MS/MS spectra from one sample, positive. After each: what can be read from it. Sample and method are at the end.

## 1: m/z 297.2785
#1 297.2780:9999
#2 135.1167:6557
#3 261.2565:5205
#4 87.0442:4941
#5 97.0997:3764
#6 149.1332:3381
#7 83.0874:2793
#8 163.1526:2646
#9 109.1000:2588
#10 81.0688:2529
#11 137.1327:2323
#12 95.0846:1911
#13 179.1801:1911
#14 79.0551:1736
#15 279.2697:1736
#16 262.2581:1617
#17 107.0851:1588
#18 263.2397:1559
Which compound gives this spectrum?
Likely formula C19H36O2 ([M+H]+, ion C19H37O2+). Retention time: 6.5 min.

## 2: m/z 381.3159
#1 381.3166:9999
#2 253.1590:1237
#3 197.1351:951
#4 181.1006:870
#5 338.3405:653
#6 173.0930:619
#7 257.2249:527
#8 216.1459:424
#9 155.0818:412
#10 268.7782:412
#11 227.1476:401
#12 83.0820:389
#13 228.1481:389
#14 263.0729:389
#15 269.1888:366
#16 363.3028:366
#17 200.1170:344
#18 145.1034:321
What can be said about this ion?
Best ion formula, uncertain: C27H41O+. Retention time: 9.0 min.

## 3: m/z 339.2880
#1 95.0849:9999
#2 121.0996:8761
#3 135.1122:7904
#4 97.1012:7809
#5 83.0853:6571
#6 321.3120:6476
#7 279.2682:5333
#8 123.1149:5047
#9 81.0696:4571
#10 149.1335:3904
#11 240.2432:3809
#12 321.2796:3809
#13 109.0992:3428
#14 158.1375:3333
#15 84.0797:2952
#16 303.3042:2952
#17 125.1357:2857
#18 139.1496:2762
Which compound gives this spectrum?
By mass alone: 135.1122 C5H15N2O2+, 97.1012 C7H13+, 95.0849 C7H11+, 84.0797 C5H10N+, 83.0853 C6H11+, 81.0696 C6H9+. Retention time: 7.1 min.

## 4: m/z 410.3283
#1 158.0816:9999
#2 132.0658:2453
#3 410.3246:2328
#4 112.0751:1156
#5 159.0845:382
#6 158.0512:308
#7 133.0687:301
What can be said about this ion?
Ranked ion formulas (unconfirmed): C24H44NO4+ 0.79. The first would be C24H43NO4 as [M+H]+. Under C24H44NO4+: fragments: 158.0816 C7H12NO3+, 132.0658 C5H10NO3+, 112.0751 C6H10NO+. Retention time: 6.1 min.

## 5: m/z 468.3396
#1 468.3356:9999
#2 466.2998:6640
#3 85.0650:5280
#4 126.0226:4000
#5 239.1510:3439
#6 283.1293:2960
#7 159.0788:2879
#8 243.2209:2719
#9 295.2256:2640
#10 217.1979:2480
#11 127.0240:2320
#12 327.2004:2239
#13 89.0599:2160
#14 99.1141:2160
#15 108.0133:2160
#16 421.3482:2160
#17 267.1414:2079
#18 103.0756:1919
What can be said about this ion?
By mass alone: 103.0756 C5H11O2+, 89.0599 C4H9O2+, 85.0650 C5H9O+. Retention time: 8.5 min.

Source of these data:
Organism: Homo sapiens
Instrument: maXis
Study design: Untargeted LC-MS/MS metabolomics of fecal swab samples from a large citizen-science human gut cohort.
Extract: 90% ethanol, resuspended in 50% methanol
Material: feces
Clinical group: unhealthy (not otherwise specified)
Data set: AmericanGut3K dataset
